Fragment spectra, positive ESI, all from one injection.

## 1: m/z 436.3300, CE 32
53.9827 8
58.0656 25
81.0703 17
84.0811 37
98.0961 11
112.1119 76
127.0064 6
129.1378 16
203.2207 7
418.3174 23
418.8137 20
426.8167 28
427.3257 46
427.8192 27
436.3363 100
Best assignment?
Small ions: 112.1119 C7H14N+, 98.0961 C6H12N+, 84.0811 C5H10N+, 81.0703 C6H9+, 58.0656 C3H8N+. No confident formula. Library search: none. RT = 9.4 min

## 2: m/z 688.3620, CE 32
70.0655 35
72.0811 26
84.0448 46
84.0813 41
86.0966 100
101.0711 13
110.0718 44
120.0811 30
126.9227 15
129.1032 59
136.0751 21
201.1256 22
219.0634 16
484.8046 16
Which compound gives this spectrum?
Small ions: 120.0811 C8H10N+, 110.0718 C5H8N3+, 101.0711 C4H9N2O+, 86.0966 C5H12N+, 84.0813 C5H10N+, 84.0448 C4H6NO+, 72.0811 C4H10N+, 70.0655 C4H8N+. No confident formula. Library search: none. The spectrum may be mixed. RT = 9.4 min

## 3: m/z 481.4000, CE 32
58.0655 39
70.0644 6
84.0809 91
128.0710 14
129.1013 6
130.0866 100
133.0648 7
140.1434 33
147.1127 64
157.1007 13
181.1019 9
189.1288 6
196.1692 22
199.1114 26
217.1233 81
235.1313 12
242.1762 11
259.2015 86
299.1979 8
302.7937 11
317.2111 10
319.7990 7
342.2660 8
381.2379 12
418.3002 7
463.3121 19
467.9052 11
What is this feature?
Formula candidates: C28H53N2O4+, score 0.78. Under C28H53N2O4+: assigned ions: 259.2015 C13H27N2O3+, 242.1762 C13H24NO3+, 217.1233 C14H17O2+, 199.1114 C14H15O+, 196.1692 C12H22NO+, 181.1019 C14H13+, 157.1007 C12H13+, 147.1127 C6H15N2O2+, 140.1434 C9H18N+, 133.0648 C9H9O+, 130.0866 C6H12NO2+, 128.0710 C6H10NO2+, 84.0809 C5H10N+, 70.0644 C4H8N+, 58.0655 C3H8N+. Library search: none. The spectrum may be mixed. RT = 9.2 min

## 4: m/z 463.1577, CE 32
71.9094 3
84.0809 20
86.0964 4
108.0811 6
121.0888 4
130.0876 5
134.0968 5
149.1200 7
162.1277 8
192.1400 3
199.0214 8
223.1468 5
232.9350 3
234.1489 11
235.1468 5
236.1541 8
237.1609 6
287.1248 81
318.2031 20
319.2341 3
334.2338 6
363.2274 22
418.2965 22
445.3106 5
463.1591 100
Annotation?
Neutral losses: C6H8O6 to 287.1248. Small ions: 162.1277 C11H16N+, 134.0968 C9H12N+, 108.0811 C7H10N+, 84.0809 C5H10N+. No confident formula. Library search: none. The spectrum may be mixed. RT = 9.5 min

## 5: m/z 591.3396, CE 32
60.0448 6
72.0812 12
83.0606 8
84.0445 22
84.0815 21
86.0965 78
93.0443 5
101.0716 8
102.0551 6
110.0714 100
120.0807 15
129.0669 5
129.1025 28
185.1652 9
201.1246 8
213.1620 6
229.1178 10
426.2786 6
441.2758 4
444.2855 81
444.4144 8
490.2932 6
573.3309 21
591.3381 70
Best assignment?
Small ions: 129.1025 C6H13N2O+, 120.0807 C8H10N+, 110.0714 C5H8N3+, 102.0551 C4H8NO2+, 86.0965 C5H12N+, 84.0445 C4H6NO+, 83.0606 C4H7N2+, 72.0812 C4H10N+, 60.0448 C2H6NO+. No confident formula. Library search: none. The spectrum may be mixed. RT = 9.2 min

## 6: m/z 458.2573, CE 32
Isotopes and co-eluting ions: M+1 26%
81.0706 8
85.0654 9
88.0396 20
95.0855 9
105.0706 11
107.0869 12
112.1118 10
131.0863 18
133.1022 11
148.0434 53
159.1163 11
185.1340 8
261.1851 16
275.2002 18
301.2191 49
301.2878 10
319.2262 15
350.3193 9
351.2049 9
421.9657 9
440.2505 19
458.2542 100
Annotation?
Small ions: 112.1118 C7H14N+, 95.0855 C7H11+, 88.0396 C3H6NO2+. No confident formula. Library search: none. RT = 9.4 min

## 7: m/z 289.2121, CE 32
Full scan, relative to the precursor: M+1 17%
85.0281 2
170.1542 100 C10H20NO+
229.0757 4
289.2123 13 C14H29N2O4+ precursor
Best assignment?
Ion C14H29N2O4+, likely [M+H]+ of C14H28N2O4; structure open. Likely class: Carboxylic acids and derivatives. Confidence 0.72. RT = 9.4 min.
Chance of each structure for C14H28N2O4 [M+H]+: 0.43 2-[2-hydroxyethyl-[2-(octanoylamino)ethyl]amino]acetic acid, CCCCCCCC(=O)NCCN(CCO)CC(=O)O; 0.57 other

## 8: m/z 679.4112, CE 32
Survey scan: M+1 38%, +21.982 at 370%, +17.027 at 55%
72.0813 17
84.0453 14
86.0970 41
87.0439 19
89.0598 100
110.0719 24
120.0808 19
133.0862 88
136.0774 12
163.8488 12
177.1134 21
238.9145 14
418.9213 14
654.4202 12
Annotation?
Small ions: 133.0862 C6H13O3+, 120.0808 C8H10N+, 110.0719 C5H8N3+, 89.0598 C4H9O2+, 87.0439 C4H7O2+, 86.0970 C5H12N+, 72.0813 C4H10N+. No confident formula. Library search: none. RT = 9.2 min

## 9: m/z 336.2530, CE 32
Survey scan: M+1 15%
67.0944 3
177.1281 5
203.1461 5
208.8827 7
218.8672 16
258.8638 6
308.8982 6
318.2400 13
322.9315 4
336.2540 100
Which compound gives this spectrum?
Best ion formula, uncertain: C20H34NO3+. RT = 9.5 min

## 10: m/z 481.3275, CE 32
58.0655 47 C3H8N+
81.0699 5 C6H9+
83.0850 6 C6H11+
84.0809 82 C5H10N+
86.0966 5 C5H12N+
107.9211 5
123.0805 6 C8H11O+
123.1160 6 C9H15+
128.0706 6 C6H10NO2+
129.1000 8
130.0867 100 C6H12NO2+
133.0647 7 C9H9O+
140.1436 40 C9H18N+
147.0895 8
147.1130 53 C6H15N2O2+
157.1005 8 C12H13+
196.1705 15 C12H22NO+
199.1121 19 C14H15O+
217.1229 65 C14H17O2+
235.1324 9 C14H19O3+
242.1746 7 C13H24NO3+
259.2015 91 C13H27N2O3+
273.7897 5
299.2019 9
317.2134 9
336.2548 5 C20H34NO3+
381.2398 7 C20H33N2O5+
418.2983 8
419.8531 8
436.3138 6
463.3228 14
Identity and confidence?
Best ion formula, uncertain: C26H45N2O6+. Confidence 0.51. The spectrum may be mixed. RT = 9.2 min

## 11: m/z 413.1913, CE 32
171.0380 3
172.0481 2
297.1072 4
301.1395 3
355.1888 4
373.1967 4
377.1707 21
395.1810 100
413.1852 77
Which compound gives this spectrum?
Neutral losses: H2O to 395.1810. No confident formula. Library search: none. The spectrum may be mixed. RT = 9.5 min

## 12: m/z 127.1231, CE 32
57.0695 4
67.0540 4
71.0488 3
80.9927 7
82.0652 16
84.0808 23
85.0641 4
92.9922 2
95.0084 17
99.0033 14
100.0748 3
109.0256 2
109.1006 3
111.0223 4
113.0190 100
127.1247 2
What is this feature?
Best ion formula, uncertain: C7H15N2+. This spectrum alone may not be enough to confirm it. Some main peaks are unassigned, so the spectrum may be mixed. The spectrum may be mixed. RT = 9.3 min

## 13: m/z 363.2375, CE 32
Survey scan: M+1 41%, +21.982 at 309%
73.0286 24 C3H5O2+
80.0550 7
84.0812 8
84.9493 7
87.0441 8 C4H7O2+
89.0599 100 C4H9O2+
90.0632 17
102.0678 16
133.0859 52 C6H13O3+
134.0901 10
177.1128 20 C8H17O4+
222.9005 7
291.1955 10 C18H27O3+
Best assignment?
Best ion formula, uncertain: C18H35O7+. Confidence 0.55. RT = 9.4 min

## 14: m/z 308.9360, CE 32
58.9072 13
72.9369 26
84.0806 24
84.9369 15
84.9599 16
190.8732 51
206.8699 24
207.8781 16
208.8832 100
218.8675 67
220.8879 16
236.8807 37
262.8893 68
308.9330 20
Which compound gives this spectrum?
Reads as inorganic or metal-containing ion. Confidence 0.80. The spectrum may be mixed. RT = 9.5 min

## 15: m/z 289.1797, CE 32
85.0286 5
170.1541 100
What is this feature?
Composition C18H25O3+; not identified further. A better scan would help confirm this. Some main peaks are unassigned, so the spectrum may be mixed. The spectrum may be mixed. RT = 9.4 min

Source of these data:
Organism: Homo sapiens
Acquired on: Thermo Q Exactive HF-X Orbitrap
Material: seminal plasma
Birth outcome: Not-live birth
Clinical group: low semen quality
Sample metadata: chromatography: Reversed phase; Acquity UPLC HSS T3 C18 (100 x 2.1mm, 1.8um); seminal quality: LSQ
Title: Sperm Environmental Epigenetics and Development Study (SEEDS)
